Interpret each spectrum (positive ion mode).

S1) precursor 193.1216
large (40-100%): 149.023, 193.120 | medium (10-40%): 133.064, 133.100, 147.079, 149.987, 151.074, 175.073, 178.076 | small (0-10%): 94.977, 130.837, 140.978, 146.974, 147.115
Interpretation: The ion is C12H17O2+. This scan alone may not settle the call. It comes off at 17.1 min.

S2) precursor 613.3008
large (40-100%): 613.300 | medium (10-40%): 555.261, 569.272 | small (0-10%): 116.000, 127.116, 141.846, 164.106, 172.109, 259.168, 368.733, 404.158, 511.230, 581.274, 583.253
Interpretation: Mass differences fit CH4O to 581.274. By mass alone: 164.106 C10H14NO+. Formula: undetermined. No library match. It comes off at 17.3 min.

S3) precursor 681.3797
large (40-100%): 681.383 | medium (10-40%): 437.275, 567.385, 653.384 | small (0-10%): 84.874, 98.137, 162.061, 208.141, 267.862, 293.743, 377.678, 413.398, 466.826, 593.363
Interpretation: Mass differences fit CO to 653.384. Ranked ion formulas (unconfirmed): C31H57N2O14+ 0.11. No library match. It comes off at 17.3 min.

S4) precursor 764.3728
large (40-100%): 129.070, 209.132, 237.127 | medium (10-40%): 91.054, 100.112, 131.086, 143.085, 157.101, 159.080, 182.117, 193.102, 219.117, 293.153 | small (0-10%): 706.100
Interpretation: By mass alone: 157.101 C12H13+, 143.085 C11H11+, 129.070 C10H9+, 100.112 C6H14N+, 91.054 C7H7+. Formula: undetermined. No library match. It comes off at 17.5 min.

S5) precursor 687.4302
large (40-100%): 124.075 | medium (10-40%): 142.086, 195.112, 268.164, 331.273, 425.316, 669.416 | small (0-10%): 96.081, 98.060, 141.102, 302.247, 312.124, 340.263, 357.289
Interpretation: By mass alone: 142.086 C7H12NO2+, 141.102 C7H13N2O+, 124.075 C7H10NO+, 98.060 C5H8NO+, 96.081 C6H10N+. Formula: undetermined. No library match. It comes off at 18.1 min.

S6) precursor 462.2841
large (40-100%): 140.107 [C8H14NO+], 149.023 [C8H5O3+] | medium (10-40%): 69.070 [C5H9+], 74.060 [C3H8NO+], 83.085 [C6H11+], 123.079 [C8H11O+], 167.034 [C8H7O4+], 172.131, 198.185 [C12H24NO+] | small (0-10%): 125.131, 141.090 [C8H13O2+], 158.153 [C9H20NO+], 194.161, 364.209
Interpretation: Best ion formula, uncertain: C26H40NO6+. It comes off at 19.4 min.

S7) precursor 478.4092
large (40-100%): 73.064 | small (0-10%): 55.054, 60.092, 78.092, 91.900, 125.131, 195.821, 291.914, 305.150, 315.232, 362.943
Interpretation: By mass alone: 73.064 C4H9O+, 55.054 C4H7+. Ranked ion formulas (unconfirmed): C26H56NO6+ 0.35. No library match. It comes off at 19.4 min.

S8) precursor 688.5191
large (40-100%): 89.059 [C4H9O2+], 133.085 [C6H13O3+] | medium (10-40%): 71.085 [C5H11+], 85.100 [C6H13+], 117.090 [C6H13O2+] | small (0-10%): 86.031, 87.043 [C4H7O2+], 122.157, 157.892, 177.110, 217.963, 324.656, 352.340, 625.426
Interpretation: C34H74NO12+; most likely C34H70O12 as [M+NH4]+. No structure assigned. It comes off at 19.7 min.
Ranked candidates for C34H70O12 [M+NH4]+: CCCCCCCCCCCCOCCOCCOCCOCCOCCOCCOCCOCCOCCOCCOCCO, p=0.14 | something else, p=0.86

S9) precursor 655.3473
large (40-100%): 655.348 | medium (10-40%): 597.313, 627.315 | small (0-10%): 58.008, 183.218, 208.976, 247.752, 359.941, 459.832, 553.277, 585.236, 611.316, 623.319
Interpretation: Mass differences fit C2H4 to 627.315, CH4O to 623.319. Formula: undetermined. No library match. It comes off at 20.5 min.

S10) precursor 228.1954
large (40-100%): 95.085 [C7H11+], 109.101 [C8H13+], 175.148 [C13H19+], 210.185 [C13H24NO+] | medium (10-40%): 67.053 [C5H7+], 81.069 [C6H9+], 83.085 [C6H11+], 97.100 [C7H13+], 100.111 [C6H14N+], 101.115, 119.084 [C9H11+], 123.116 [C9H15+], 193.157, 210.167
Interpretation: Tentatively 1-(heptan-2-ylamino)cyclopentane-1-carboxylic acid, CCCCCC(C)NC1(C(=O)O)CCCC1 (C13H25NO2, [M+H]+). It comes off at 21.2 min.
Ranked candidates: 1-(heptan-2-ylamino)cyclopentane-1-carboxylic acid, CCCCCC(C)NC1(C(=O)O)CCCC1 as [M+H]+, p=0.67 | Hydroxymethylpentylcyclohexenecarboxaldehyde, CC(C)(O)CCCC1=CCC(C=O)CC1 as [M+NH4]+, p=0.11 | something else, p=0.22

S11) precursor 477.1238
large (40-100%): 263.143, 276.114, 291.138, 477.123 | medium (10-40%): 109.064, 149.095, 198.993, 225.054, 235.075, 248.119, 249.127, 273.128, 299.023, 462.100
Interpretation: By mass alone: 109.064 C7H9O+. Ranked ion formulas (unconfirmed): C23H26ClN2O5S+ 0.10; C25H23ClN4O2P+ 0.09. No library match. It comes off at 21.4 min.

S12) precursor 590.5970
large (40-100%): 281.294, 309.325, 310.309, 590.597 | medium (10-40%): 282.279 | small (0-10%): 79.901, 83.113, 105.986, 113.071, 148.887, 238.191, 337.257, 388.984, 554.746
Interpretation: Ranked ion formulas (unconfirmed): C38H76N3O+ 0.81. Top candidate: [M+H]+ of C38H75N3O. If C38H76N3O+: fragment formulas: 310.309 C20H40NO+, 309.325 C20H41N2+, 282.279 C18H36NO+, 281.294 C18H37N2+, 238.191 C13H24N3O+. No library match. It comes off at 23.5 min.

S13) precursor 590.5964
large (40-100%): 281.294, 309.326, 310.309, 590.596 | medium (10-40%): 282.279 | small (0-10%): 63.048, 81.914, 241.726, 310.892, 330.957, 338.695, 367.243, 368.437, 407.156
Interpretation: Ranked ion formulas (unconfirmed): C38H76N3O+ 0.20. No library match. It comes off at 24.3 min.

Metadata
Source given for the study: environmental samples
Instrument: Q Exactive
Preparation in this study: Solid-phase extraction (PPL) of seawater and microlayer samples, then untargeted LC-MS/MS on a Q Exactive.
Run details: extract: solid-phase extraction (PPL); setting: seaspray mesocosm; material: sea surface microlayer
Project: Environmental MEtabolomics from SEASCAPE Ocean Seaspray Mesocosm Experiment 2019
